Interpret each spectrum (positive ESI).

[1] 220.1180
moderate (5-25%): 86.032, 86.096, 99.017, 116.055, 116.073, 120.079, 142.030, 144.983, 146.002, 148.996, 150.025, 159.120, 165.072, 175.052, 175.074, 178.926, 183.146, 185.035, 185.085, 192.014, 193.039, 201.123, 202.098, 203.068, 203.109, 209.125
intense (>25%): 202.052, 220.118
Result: Tentative composition C9H18NO5+. This scan alone may not settle the call. tR 0.7 min.

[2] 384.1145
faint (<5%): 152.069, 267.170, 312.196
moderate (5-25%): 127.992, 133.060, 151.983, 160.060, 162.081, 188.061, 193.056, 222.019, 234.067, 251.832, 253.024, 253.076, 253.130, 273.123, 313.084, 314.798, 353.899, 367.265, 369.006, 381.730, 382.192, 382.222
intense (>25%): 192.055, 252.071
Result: Tentatively S-N6-succinyladenosine, O=C(O)CC(Nc1ncnc2c1ncn2C1OC(CO)C(O)C1O)C(=O)O or a related isomer (C14H17N5O8, [M+H]+). Confidence 0.57. tR 1.2 min.
Ranked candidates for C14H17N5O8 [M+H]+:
  S-N6-succinyladenosine, O=C(O)CC(Nc1ncnc2c1ncn2C1OC(CO)C(O)C1O)C(=O)O 0.47
  none of these 0.53

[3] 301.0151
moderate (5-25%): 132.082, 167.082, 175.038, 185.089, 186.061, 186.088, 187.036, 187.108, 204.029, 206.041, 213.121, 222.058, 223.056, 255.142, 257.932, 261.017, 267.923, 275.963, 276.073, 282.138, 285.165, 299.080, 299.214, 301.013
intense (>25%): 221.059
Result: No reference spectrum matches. No confident formula. Losses from the precursor: SO3 to 221.059. tR 1.1 min.

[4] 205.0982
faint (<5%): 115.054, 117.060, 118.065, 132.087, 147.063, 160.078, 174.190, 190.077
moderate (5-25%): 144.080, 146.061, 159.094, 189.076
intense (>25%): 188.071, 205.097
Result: Likely Tryptophan, NC(Cc1c[nH]c2ccccc12)C(=O)O (C11H12N2O2, [M+H]+). This scan alone may not settle the call. Confidence 0.71. tR 1.2 min.
Ranked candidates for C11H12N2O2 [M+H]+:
  Tryptophan, NC(Cc1c[nH]c2ccccc12)C(=O)O 0.71
  2-(1H-indol-3-ylmethylamino)acetic acid, O=C(O)CNCc1c[nH]c2ccccc12 0.03
  none of these 0.26

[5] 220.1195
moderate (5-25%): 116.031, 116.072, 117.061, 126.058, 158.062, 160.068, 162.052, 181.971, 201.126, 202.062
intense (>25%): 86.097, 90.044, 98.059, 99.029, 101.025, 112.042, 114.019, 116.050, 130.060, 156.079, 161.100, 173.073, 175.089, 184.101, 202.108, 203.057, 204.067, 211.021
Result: Tentative composition C9H18NO5+. This scan alone may not settle the call. tR 0.7 min.

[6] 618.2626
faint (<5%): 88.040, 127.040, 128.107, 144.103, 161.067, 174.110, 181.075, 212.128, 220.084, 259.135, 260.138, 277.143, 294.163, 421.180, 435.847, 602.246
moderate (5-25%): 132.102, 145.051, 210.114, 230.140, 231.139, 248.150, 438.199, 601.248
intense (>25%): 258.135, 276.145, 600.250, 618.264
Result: Ion C24H44NO17+, likely [M+H]+ of C24H43NO17; structure open. Confidence 0.85. tR 0.7 min.

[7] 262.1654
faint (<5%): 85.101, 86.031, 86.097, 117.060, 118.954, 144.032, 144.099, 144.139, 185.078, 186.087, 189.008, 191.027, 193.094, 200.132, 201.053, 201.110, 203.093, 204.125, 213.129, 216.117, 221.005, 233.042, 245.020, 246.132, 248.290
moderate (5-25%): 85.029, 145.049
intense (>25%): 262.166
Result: Tentative composition C12H24NO5+. This scan alone may not settle the call. Confidence 0.79. tR 0.6 min.

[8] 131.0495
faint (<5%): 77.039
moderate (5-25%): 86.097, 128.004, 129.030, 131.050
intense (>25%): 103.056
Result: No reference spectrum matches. No confident formula. Losses from the precursor: CO to 103.056. tR 0.7 min.

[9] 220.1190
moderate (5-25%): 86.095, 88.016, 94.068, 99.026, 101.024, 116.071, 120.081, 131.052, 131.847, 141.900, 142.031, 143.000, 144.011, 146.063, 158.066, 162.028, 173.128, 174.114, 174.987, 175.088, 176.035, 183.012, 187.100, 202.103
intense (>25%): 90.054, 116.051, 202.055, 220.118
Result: Tentative composition C9H18NO5+. This scan alone may not settle the call. tR 0.9 min.

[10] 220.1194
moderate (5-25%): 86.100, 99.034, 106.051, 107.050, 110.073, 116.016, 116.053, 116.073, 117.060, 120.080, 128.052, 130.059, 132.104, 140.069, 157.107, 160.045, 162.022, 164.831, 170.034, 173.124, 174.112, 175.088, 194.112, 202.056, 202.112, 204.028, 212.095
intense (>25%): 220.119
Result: Tentative composition C9H18NO5+. This scan alone may not settle the call. tR 0.8 min.

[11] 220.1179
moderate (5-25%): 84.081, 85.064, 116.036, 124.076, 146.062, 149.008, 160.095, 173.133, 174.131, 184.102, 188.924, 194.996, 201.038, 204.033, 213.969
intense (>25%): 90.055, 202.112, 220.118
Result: Composition C9H18NO5+; not identified further. This scan alone may not settle the call. tR 1.2 min.

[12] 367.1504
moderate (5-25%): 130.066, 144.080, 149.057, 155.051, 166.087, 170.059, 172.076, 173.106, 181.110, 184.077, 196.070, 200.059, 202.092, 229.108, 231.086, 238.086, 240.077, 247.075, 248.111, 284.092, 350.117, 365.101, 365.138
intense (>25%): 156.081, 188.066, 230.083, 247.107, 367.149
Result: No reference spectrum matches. No confident formula. Fragments with one fitting formula: 156.081 C11H10N+, 130.066 C9H8N+. Commonly read as 130.066 (indole methylene), though other structures fit. tR 0.7 min.

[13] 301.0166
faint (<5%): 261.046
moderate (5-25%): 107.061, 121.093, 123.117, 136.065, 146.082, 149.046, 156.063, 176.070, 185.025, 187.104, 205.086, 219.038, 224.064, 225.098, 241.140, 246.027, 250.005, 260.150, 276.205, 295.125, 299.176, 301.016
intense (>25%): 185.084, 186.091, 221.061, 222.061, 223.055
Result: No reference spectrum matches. No confident formula. Losses from the precursor: SO3 to 221.061. tR 1.3 min.

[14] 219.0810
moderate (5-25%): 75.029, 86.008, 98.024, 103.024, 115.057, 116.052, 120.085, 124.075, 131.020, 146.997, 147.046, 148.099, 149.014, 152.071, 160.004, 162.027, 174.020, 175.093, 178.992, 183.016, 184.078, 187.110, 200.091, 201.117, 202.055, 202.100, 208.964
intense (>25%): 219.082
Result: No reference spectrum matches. No confident formula. Losses from the precursor: NH3 to 202.055. Fragments with one fitting formula: 98.024 C4H4NO2+. tR 0.8 min.

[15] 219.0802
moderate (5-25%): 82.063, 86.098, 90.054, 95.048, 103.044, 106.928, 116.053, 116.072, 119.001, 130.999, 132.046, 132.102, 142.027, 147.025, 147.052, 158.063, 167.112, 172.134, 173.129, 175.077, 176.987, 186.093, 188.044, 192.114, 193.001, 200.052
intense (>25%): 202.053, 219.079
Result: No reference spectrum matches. No confident formula. Losses from the precursor: NH3 to 202.053. Fragments with one fitting formula: 132.102 C6H14NO2+. tR 0.9 min.

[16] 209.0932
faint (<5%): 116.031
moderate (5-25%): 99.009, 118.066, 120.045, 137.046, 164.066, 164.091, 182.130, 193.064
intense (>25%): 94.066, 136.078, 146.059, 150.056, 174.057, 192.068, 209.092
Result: Composition C10H13N2O3+; not identified further. This scan alone may not settle the call. tR 0.6 min.

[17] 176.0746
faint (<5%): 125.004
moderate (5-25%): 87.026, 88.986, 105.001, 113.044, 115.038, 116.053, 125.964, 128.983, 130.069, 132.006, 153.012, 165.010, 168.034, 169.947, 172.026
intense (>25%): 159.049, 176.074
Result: Tentative composition C7H14NO2S+. tR 1.2 min.

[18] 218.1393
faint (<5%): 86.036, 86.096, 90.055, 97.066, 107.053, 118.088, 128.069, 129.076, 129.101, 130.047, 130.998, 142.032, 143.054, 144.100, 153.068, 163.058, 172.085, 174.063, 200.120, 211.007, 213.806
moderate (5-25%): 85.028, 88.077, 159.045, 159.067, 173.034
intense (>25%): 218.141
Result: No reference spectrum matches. No confident formula. Losses from the precursor: C3H9N to 159.067. Fragments with one fitting formula: 97.066 C6H9O+, 85.028 C4H5O2+. tR 0.5 min.

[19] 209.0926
faint (<5%): 147.067, 150.052, 172.033, 190.054, 192.026, 192.110, 193.039
moderate (5-25%): 118.070, 120.041, 125.988, 135.941, 136.052, 136.076, 137.081, 140.023, 146.060, 149.018, 149.069, 163.093, 164.070, 166.053, 174.032, 174.058, 193.064, 201.878
intense (>25%): 94.065, 192.067, 209.096
Result: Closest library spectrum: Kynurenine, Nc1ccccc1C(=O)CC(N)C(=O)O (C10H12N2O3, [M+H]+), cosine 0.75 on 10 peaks; too weak to name it. Ranked ion formulas (unconfirmed): C10H13N2O3+ 0.90. The first would be C10H12N2O3 as [M+H]+. Under C10H13N2O3+: peaks explained: 192.067 C10H10NO3+, 146.060 C9H8NO+, 136.076 C8H10NO+, 94.065 C6H8N+. Losses from the precursor: NH3 to 192.067. tR 0.6 min.

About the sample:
Organism: Mus musculus
Acquired on: Bruker impact HD (Q-TOF)
Material: placenta
Time: embryonic day 17.5
Project: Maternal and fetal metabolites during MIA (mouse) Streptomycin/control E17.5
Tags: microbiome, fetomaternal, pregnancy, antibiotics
